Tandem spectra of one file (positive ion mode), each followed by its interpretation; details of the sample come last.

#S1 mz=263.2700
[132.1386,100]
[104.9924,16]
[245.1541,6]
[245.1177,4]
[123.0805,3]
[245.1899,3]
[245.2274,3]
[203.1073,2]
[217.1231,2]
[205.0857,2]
Ion formula probably C14H35N2O2+. (p = 0.74). It comes off at 12.9 min.
Peaks:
- m/z 132.1386 C7H18NO+

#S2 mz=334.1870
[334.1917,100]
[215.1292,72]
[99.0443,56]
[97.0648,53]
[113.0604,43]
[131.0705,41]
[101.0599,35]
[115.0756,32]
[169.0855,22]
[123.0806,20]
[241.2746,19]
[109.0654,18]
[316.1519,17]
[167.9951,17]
Ion formula probably C15H28NO7+. This spectrum alone may not be enough to confirm it. (p = 0.80). It comes off at 12.9 min.
Peaks:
- m/z 316.1519 C15H24O7+•
- m/z 215.1292 C11H19O4+
- m/z 169.0855 C9H13O3+
- m/z 131.0705 C6H11O3+
- m/z 123.0806 C8H11O+
- m/z 115.0756 C6H11O2+
- m/z 113.0604 C6H9O2+
- m/z 109.0654 C7H9O+
- m/z 101.0599 C5H9O2+
- m/z 99.0443 C5H7O2+
- m/z 97.0648 C6H9O+

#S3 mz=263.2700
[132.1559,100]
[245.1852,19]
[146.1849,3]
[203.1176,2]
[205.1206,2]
Ion formula probably C14H35N2O2+. A better scan would help confirm this. Some main peaks are unassigned, so the spectrum may be mixed. It comes off at 12.9 min.

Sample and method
Acquired on: LTQ Velos ETD
Study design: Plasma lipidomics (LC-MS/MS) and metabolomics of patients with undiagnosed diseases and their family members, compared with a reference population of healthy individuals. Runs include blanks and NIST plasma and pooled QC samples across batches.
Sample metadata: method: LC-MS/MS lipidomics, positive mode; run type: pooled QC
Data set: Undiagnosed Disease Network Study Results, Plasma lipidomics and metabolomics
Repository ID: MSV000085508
